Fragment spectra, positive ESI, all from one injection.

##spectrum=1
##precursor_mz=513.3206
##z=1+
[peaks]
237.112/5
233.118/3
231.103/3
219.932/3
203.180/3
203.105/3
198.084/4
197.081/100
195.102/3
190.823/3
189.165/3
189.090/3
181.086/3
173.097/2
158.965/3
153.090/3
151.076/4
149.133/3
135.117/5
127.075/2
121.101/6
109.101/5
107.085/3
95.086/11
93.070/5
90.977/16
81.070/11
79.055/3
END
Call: Low-mass fragments fit 135.117 C10H15+, 121.101 C9H13+, 95.086 C7H11+, 81.070 C6H9+. Eluted at 7.8 min.

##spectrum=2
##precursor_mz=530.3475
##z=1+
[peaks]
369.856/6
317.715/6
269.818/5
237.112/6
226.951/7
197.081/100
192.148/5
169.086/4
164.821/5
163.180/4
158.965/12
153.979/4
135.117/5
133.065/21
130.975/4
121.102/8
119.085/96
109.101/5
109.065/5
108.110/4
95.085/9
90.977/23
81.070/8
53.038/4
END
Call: Ranked ion formulas (unconfirmed): C31H48NO6+ (68% of fragment height). Under C31H48NO6+: fragments: 237.112 C13H17O4+, 197.081 C10H13O4+, 169.086 C9H13O3+, 135.117 C10H15+, 133.065 C9H9O+, 121.102 C9H13+, 119.085 C9H11+, 109.101 C8H13+, 109.065 C7H9O+, 95.085 C7H11+, 81.070 C6H9+, 53.038 C4H5+. Eluted at 7.8 min.

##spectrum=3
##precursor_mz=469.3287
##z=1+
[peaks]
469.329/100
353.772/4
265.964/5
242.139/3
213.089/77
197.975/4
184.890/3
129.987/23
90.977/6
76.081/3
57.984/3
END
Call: Tentative composition C28H46NaO4+. Eluted at 7.9 min.
Peak assignments: m/z 213.089 C12H14NaO2+ | m/z 469.329 precursor

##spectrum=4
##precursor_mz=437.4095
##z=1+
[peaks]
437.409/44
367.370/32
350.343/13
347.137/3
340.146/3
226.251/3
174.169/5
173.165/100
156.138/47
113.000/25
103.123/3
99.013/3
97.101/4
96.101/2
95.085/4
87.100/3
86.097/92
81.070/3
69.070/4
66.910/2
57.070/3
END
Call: Ranked ion formulas (unconfirmed): C27H53N2O2+ (72% of fragment height). The first would be C27H52N2O2 as [M+H]+. Under C27H53N2O2+: peaks explained: 367.370 C23H47N2O+, 350.343 C23H44NO+, 173.165 C9H21N2O+, 156.138 C9H18NO+, 97.101 C7H13+, 86.097 C5H12N+. Eluted at 7.9 min.

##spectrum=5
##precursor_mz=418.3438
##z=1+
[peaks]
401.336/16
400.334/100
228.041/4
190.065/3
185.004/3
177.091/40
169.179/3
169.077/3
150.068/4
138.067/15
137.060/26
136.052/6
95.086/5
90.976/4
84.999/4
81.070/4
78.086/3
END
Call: Ranked ion formulas (unconfirmed): C23H49NO3P+ (68% of fragment height); C25H44N3O2+ (71% of fragment height). Neutral losses: H2O to 400.334. Eluted at 8.0 min.

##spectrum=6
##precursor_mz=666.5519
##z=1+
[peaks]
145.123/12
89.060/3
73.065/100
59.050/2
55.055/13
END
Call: Ranked ion formulas (unconfirmed): C36H76NO9+ (81% of fragment height). The first would be C36H72O9 as [M+NH4]+. Under C36H76NO9+: fragment formulas: 145.123 C8H17O2+, 73.065 C4H9O+, 55.055 C4H7+. Eluted at 8.2 min.

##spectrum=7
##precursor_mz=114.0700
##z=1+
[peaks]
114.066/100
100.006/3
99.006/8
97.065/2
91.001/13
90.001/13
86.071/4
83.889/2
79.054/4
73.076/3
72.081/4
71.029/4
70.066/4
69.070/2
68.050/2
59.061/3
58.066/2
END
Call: Unassigned. Eluted at 8.2 min.

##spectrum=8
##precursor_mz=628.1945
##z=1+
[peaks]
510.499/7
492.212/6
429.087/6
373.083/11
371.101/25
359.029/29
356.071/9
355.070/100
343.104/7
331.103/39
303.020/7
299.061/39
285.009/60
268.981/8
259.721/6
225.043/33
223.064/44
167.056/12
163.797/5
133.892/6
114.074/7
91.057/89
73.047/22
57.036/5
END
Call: Likely siloxane background ion. Eluted at 8.6 min.

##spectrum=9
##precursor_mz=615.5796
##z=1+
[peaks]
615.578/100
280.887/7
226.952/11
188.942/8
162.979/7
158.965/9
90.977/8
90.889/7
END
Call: Likely inorganic or metal-containing ion. Eluted at 11.7 min.

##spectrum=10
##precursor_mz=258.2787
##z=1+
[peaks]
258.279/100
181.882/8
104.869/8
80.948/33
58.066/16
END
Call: Tentative composition C16H36NO+. Eluted at 11.9 min.

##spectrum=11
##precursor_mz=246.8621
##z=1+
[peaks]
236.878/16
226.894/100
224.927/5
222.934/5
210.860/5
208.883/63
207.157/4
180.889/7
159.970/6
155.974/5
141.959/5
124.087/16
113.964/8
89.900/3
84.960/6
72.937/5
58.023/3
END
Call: Likely inorganic or metal-containing ion. Eluted at 12.1 min.

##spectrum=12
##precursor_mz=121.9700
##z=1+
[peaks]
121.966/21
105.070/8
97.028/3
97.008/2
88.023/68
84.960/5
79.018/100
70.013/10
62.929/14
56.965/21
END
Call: Unknown. Eluted at 12.4 min.

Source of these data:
Organism or sample type: Homo sapiens
MS platform: Q Exactive
Preparation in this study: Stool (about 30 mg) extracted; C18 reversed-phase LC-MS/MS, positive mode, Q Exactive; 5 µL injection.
Sample: material: feces; clinical group: inflammatory bowel disease; method: C18 reversed-phase, positive mode, Q Exactive
Project: SEED - Hyperbaric
